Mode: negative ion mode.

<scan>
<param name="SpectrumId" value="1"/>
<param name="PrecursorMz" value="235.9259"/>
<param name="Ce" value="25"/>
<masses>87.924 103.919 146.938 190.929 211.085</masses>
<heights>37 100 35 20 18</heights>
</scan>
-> Reads as inorganic or metal-containing ion. Observed at 550 s.

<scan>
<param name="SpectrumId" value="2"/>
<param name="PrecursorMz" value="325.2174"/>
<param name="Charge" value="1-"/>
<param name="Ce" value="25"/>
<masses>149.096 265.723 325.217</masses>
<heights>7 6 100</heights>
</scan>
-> The ion is C22H29O2-. A better scan would help confirm this. Observed at 544 s.

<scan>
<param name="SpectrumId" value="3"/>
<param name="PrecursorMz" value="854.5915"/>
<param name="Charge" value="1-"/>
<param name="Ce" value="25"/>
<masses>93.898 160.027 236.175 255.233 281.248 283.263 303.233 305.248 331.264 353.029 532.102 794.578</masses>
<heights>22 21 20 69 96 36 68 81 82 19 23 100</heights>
<ann>"" "" "" "C16H31O2-" "C18H33O2-" "" "C20H31O2-" "C20H33O2-" "C22H35O2-" "" "" ""</ann>
</scan>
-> The ion is C47H85NO10P-. Likely class: Glycerophospholipids. Observed at 555 s.

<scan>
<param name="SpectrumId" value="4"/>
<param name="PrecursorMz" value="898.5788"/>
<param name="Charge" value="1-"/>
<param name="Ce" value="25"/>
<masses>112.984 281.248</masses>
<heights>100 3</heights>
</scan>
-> The ion is C46H86NNaO12P-. This ion alone may not settle the call. Observed at 570 s.

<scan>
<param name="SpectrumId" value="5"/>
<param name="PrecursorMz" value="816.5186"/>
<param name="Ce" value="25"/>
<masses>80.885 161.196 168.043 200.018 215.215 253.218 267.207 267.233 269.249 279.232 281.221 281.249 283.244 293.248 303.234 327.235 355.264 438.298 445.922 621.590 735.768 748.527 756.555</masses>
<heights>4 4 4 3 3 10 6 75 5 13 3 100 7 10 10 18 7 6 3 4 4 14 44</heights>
<ann>"" "" "" "" "" "" "" "C17H31O2-" "C17H33O2-" "C18H31O2-" "" "C18H33O2-" "C21H31-" "C19H33O2-" "C20H31O2-" "" "C24H35O2-" "" "" "" "" "" ""</ann>
</scan>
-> Tentatively the lipid PE O-38:6 (C43H76NO7P, [M-H+HCOONa]-). This ion alone may not settle the call. The spectrum may be mixed. Observed at 548 s.

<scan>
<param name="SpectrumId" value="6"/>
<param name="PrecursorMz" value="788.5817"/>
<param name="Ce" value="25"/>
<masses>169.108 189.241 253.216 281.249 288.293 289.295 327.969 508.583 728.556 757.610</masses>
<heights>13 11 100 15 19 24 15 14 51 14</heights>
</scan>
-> Likely formula C42H82NO7P ([M+HCOO]-, ion C43H83NO9P-). Observed at 553 s.

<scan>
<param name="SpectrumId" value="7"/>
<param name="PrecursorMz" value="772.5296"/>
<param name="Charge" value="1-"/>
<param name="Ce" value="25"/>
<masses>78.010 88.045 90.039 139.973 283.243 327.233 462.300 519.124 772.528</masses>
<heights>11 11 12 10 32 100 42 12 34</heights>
<ann>"" "" "" "" "C21H31-" "C22H31O2-" "" "" "precursor"</ann>
</scan>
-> Tentatively the lipid PE O-40:8 (C45H76NO7P, [M-H]-). Observed at 545 s.

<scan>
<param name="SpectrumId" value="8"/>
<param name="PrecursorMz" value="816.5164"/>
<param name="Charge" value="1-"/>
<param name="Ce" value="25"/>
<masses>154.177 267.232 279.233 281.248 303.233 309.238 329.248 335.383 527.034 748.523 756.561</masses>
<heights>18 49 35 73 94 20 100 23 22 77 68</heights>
<ann>"" "C17H31O2-" "C18H31O2-" "C18H33O2-" "C20H31O2-" "" "C22H33O2-" "" "" "" ""</ann>
</scan>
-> Tentatively the lipid PE O-38:6 (C43H76NO7P, [M-H+HCOONa]-). This ion alone may not settle the call. Observed at 565 s.

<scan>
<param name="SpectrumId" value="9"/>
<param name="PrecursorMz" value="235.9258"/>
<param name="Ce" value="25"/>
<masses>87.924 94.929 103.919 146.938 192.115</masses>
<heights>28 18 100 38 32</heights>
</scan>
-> Reads as inorganic or metal-containing ion. Observed at 560 s.

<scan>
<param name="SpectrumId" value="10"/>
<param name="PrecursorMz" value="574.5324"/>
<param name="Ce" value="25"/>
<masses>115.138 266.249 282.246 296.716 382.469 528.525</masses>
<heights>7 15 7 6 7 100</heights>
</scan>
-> Unassigned. Observed at 538 s.

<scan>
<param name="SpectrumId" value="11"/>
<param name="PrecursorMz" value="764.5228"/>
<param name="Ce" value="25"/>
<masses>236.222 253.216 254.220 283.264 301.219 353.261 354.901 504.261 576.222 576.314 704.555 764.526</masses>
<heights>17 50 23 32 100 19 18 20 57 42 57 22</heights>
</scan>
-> The ion is C43H75NO8P-. A better scan would help confirm this. Observed at 555 s.

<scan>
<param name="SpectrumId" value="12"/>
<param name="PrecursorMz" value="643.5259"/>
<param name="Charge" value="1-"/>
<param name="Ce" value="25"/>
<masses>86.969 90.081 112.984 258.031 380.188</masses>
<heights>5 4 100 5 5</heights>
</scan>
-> Reads as inorganic or metal-containing ion. Observed at 538 s.

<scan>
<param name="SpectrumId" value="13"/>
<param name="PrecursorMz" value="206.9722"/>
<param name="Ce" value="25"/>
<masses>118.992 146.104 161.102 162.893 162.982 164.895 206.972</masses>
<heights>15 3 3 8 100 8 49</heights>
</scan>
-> Reads as inorganic or metal-containing ion. Observed at 561 s.

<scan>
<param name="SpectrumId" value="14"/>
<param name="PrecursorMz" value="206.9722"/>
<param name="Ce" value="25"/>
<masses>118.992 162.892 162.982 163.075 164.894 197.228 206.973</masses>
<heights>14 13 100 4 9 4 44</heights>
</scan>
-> Reads as inorganic or metal-containing ion. Observed at 551 s.

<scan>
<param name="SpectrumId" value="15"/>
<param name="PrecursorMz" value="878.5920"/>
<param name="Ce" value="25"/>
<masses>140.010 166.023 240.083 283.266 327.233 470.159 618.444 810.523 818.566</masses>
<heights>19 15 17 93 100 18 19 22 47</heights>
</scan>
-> The ion is C49H85NO10P-. A better scan would help confirm this. Observed at 561 s.

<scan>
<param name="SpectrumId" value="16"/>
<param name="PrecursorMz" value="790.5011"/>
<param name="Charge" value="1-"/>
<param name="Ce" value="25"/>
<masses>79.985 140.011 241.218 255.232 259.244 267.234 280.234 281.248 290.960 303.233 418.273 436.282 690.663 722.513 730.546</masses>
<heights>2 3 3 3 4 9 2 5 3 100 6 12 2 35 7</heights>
<ann>"" "" "" "" "" "" "" "C18H33O2-" "" "C20H31O2-" "" "" "" "C41H73NO7P- loss of CHNaO2" ""</ann>
</scan>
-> Likely the lipid PE O-36:5 (C41H74NO7P, [M-H+HCOONa]-). This ion alone may not settle the call. Observed at 557 s.

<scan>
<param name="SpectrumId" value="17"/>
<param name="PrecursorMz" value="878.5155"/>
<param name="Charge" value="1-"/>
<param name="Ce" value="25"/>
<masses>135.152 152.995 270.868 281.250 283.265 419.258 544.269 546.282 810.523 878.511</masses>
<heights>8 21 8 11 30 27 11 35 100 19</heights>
<ann>"" "" "" "" "C18H35O2-" "" "" "C24H44F3NO7P-" "" "precursor"</ann>
</scan>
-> Likely the lipid PE 38:5 (C43H76NO8P, [M+CF3COO]-). This ion alone may not settle the call. Observed at 568 s.

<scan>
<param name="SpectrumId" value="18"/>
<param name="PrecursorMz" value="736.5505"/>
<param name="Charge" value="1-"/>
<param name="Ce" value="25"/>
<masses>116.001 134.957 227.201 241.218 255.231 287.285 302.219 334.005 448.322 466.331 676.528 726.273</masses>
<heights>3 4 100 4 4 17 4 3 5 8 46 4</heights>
<ann>"" "" "C14H27O2-" "C15H29O2-" "" "" "" "" "" "C23H49NO6P-" "C37H75NO7P- loss of C2H4O2" ""</ann>
</scan>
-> Tentatively the lipid PC O-30:0 (C38H78NO7P, [M+HCOO]-). Observed at 543 s.

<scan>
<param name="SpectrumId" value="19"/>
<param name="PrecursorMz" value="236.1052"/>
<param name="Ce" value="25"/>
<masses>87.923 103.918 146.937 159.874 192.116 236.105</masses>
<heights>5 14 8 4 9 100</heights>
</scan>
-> Reads as inorganic or metal-containing ion. The spectrum may be mixed. Observed at 552 s.

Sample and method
Species: Homo sapiens
MS platform: Thermo Q Exactive Orbitrap
Sample metadata: blank or medium control
Extract: methanol-chloroform lipid extraction
Medium: DMEM with 10% fetal bovine serum
Material: renal cancer cells
Method: negative ion mode
Genotype: control shRNA (shNC)
Strain: RCC4
Dataset: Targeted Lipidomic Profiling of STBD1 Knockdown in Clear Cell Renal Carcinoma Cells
